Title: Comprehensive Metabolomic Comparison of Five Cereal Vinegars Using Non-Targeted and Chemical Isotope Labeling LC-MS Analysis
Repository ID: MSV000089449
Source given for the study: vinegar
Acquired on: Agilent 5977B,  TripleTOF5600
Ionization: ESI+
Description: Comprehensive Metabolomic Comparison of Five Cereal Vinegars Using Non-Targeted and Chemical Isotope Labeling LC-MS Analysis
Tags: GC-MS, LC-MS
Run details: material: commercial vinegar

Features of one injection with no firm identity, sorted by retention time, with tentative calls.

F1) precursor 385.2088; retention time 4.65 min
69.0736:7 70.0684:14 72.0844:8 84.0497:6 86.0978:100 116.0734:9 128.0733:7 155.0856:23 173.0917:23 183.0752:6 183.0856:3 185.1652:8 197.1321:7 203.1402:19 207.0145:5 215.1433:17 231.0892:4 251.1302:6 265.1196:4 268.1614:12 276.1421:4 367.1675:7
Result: The ion is C17H29N4O6+. Another ion of the same compound would help confirm this.

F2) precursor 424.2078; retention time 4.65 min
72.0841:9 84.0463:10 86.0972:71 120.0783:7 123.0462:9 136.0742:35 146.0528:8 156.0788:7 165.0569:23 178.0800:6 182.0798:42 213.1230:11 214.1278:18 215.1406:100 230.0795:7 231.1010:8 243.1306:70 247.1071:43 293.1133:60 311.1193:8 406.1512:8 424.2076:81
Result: [M+H]+ of C20H29N3O7; a weak lead is Ile-Glu-Tyr, CCC(C)C(N)C(=O)NC(CCC(=O)O)C(=O)NC(Cc1ccc(O)cc1)C(=O)O or something close to it.
Peak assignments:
424.2076 precursor
293.1133 C14H17N2O5+
247.1071 C13H15N2O3+
231.1010 C14H15O3+
230.0795 C13H12NO3+
215.1406 C10H19N2O3+
213.1230 C10H17N2O3+
165.0569 C12H7N+•
86.0972 C5H12N+

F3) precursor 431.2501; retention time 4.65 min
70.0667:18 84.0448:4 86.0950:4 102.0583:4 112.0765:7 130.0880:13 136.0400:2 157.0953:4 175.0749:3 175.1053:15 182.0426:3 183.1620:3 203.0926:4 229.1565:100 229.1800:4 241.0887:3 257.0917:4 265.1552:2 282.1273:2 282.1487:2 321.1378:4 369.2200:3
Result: Tentative composition C19H35N4O7+. The call may need more than this one scan.
Peak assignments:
229.1565 C14H19N3+•
112.0765 C6H10NO+

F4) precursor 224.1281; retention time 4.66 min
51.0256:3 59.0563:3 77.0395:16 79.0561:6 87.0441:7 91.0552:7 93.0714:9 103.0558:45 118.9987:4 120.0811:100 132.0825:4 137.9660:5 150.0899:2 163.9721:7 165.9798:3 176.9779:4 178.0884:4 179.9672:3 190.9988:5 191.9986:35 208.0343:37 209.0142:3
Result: The ion is C12H18NO3+. Some main peaks are unassigned, so the spectrum may be mixed.

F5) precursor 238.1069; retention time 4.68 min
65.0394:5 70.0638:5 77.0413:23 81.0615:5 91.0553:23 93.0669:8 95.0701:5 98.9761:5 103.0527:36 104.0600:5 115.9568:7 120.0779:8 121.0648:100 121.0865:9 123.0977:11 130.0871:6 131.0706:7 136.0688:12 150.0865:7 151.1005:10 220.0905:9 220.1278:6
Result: Tentative composition C12H16NO4+.
Peak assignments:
131.0706 C6H11O3+
130.0871 C6H12NO2+
121.0648 C8H9O+
91.0553 C7H7+
65.0394 C5H5+

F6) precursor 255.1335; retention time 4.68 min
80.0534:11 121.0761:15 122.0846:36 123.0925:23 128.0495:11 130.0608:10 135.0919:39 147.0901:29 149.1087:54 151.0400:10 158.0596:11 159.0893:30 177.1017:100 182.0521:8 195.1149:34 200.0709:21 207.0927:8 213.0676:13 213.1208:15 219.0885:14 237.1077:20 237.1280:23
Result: Likely formula C12H18N2O4 ([M+H]+, ion C12H19N2O4+). Likely class: Diazines.
Peak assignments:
219.0885 C12H13NO3+•
177.1017 C10H13N2O+ (C2H6O3 lost)
158.0596 C10H8NO+ (C2H11NO3 lost)
151.0400 C8H7O3+
135.0919 C8H11N2+
128.0495 C9H6N+
123.0925 C7H11N2+
122.0846 C7H10N2+•
121.0761 C7H9N2+

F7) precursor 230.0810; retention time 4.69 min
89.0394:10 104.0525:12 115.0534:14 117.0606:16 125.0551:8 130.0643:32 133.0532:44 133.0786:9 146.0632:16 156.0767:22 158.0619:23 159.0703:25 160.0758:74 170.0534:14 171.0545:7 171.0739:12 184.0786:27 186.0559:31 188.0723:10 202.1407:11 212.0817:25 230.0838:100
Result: Formula candidates: C13H12NO3+ 0.83. If right, neutral C13H11NO3, [M+H]+. Assuming C13H12NO3+: peaks explained: 186.0559 C11H8NO2+, 160.0758 C10H10NO+, 130.0643 C9H8N+, 115.0534 C9H7+, 89.0394 C7H5+. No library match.

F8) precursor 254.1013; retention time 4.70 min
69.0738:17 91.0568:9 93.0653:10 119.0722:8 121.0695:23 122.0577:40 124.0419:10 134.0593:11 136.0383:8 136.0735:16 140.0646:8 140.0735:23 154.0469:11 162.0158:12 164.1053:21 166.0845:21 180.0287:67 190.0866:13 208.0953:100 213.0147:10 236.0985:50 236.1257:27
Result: Tentative composition C12H16NO5+.
Peak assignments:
208.0953 C11H14NO3+ (CH2O2 lost)
190.0866 C11H12NO2+ (CH2O2 + H2O lost)
180.0287 C8H6NO4+ (C4H10O lost)
136.0383 C7H6NO2+
134.0593 C8H8NO+

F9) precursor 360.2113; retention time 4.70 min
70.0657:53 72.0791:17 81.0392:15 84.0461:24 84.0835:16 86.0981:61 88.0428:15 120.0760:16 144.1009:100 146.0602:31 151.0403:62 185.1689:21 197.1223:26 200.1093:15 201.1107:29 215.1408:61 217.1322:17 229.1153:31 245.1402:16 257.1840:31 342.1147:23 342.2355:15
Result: Tentative composition C16H30N3O6+. A better scan would help confirm this.

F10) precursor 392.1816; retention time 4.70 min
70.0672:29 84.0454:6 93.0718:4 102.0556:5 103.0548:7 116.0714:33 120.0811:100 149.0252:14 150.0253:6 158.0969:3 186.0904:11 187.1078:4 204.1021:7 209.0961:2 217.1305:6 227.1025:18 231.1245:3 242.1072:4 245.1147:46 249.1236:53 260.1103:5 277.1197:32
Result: [M+H]+ of C19H25N3O6; probably Phe-Glu-Pro, NC(Cc1ccccc1)C(=O)NC(CCC(=O)O)C(=O)N1CCCC1C(=O)O or a near isomer. Likely class: Carboxylic acids and derivatives.
Peak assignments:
277.1197 C14H17N2O4+
249.1236 C13H17N2O3+
245.1147 C10H17N2O5+
227.1025 C10H15N2O4+
204.1021 C12H14NO2+
186.0904 C12H12NO+
120.0811 C8H10N+
116.0714 C5H10NO2+
103.0548 C8H7+
102.0556 C4H8NO2+
84.0454 C4H6NO+
Chance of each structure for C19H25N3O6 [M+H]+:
73% Phe-Glu-Pro, NC(Cc1ccccc1)C(=O)NC(CCC(=O)O)C(=O)N1CCCC1C(=O)O
27% other

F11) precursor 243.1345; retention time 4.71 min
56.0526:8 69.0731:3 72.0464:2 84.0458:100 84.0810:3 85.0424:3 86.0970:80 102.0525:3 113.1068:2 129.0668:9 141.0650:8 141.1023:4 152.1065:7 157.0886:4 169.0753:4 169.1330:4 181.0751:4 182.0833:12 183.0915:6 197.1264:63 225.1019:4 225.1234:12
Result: Tentative composition C11H19N2O4+. A better scan would help confirm this.

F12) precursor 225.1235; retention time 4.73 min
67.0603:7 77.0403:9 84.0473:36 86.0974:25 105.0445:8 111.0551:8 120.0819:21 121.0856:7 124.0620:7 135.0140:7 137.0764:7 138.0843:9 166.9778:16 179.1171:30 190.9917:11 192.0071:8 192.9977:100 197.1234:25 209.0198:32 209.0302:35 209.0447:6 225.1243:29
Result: Tentative composition C11H17N2O3+. Some main peaks are unassigned, so the spectrum may be mixed.

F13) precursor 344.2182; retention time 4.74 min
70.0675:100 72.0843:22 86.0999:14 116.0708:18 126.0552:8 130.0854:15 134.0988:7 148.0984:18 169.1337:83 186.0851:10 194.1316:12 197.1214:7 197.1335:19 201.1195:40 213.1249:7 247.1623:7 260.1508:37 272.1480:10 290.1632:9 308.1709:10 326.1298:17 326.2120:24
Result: Tentative composition C16H30N3O5+.

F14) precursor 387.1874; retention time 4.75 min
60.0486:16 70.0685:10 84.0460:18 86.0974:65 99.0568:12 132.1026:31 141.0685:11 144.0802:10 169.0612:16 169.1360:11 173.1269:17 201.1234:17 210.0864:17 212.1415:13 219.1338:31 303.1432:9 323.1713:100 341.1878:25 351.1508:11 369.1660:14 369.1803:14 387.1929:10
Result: Likely formula C16H26N4O7 ([M+H]+, ion C16H27N4O7+).
Peak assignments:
323.1713 C15H23N4O4+ (CH2O2 + H2O lost)
219.1338 C9H19N2O4+
210.0864 C9H12N3O3+
201.1234 C9H17N2O3+
169.0612 C7H9N2O3+
144.0802 C10H10N+
132.1026 C6H14NO2+
86.0974 C5H12N+

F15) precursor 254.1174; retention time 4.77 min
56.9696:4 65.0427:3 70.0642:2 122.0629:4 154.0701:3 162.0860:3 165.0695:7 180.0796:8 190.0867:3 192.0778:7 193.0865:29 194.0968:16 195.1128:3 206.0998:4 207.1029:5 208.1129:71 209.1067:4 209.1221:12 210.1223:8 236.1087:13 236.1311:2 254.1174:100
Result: Losses from the precursor: CH2O2 to 208.1129, C2H4O2 to 194.0968. No confident formula. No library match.

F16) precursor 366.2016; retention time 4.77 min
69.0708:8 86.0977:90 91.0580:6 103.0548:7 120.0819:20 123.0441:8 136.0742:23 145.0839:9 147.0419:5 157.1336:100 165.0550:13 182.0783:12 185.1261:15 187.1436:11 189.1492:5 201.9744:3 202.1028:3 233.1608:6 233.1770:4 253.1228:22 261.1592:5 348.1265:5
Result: [M+H]+ of C18H27N3O5; a weak lead is Ala-Ile-Tyr, CCC(C)C(NC(=O)C(C)N)C(=O)NC(Cc1ccc(O)cc1)C(=O)O or something close to it.
Peak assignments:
261.1592 C15H21N2O2+
253.1228 C17H17O2+
189.1492 C10H21O3+
187.1436 C9H19N2O2+
182.0783 C4H12N3O5+
165.0550 C9H9O3+
157.1336 C8H17N2O+
123.0441 C7H7O2+
120.0819 C8H10N+
103.0548 C8H7+
86.0977 C5H12N+
69.0708 C5H9+
Chance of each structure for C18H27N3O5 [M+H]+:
17% Ile-Ala-Tyr, CCC(C)C(N)C(=O)NC(C)C(=O)NC(Cc1ccc(O)cc1)C(=O)O
10% Ala-Ile-Tyr, CCC(C)C(NC(=O)C(C)N)C(=O)NC(Cc1ccc(O)cc1)C(=O)O
6% Leu-Ala-Tyr, CC(C)CC(N)C(=O)NC(C)C(=O)NC(Cc1ccc(O)cc1)C(=O)O
67% other

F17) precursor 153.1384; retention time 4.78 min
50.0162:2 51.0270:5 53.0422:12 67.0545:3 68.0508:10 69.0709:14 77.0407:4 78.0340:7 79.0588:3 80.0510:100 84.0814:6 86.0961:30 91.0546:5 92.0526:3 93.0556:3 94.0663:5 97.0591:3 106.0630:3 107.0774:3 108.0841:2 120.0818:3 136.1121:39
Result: Tentative composition C9H17N2+. A better scan would help confirm this. Some main peaks are unassigned, so the spectrum may be mixed.

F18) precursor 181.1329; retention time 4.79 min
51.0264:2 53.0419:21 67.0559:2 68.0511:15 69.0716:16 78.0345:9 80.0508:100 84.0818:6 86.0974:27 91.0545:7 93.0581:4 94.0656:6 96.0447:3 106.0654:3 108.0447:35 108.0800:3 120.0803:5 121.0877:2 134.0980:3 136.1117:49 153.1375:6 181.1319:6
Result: Likely formula C10H16N2O ([M+H]+, ion C10H17N2O+).

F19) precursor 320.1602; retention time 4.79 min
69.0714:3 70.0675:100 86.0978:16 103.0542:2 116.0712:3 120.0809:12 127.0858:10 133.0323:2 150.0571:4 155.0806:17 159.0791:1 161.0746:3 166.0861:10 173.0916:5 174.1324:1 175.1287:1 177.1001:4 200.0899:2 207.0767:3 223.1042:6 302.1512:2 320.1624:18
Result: The ion is C16H22N3O4+. Some main peaks are unassigned, so the spectrum may be mixed.

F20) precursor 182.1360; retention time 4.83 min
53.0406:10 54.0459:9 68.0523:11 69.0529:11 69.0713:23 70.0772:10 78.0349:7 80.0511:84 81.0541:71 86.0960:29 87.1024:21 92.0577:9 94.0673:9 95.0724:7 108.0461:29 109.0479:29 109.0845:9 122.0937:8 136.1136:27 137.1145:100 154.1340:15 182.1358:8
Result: The ion is C10H17N2O+. The selected precursor is its M+1 isotope peak.

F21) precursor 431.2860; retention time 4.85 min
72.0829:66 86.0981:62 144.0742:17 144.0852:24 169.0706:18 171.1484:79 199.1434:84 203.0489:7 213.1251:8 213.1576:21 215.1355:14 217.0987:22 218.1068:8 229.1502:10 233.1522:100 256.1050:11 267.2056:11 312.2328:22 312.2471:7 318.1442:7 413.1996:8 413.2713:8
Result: Tentative composition C20H39N4O6+.
Peak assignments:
312.2328 C19H28N4+•
267.2056 C15H27N2O2+
256.1050 C11H16N2O5+•
217.0987 C12H13N2O2+
199.1434 C10H19N2O2+
171.1484 C9H19N2O+
169.0706 C5H13O6+

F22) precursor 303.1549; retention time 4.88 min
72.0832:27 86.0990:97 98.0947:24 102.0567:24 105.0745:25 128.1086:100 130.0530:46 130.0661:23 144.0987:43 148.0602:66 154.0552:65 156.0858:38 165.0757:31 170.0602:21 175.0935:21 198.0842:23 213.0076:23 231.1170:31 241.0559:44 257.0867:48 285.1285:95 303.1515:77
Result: By mass alone: 130.0661 C9H8N+. Often a marker: 130.0661 (indole methylene); isomers are possible. No confident formula. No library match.
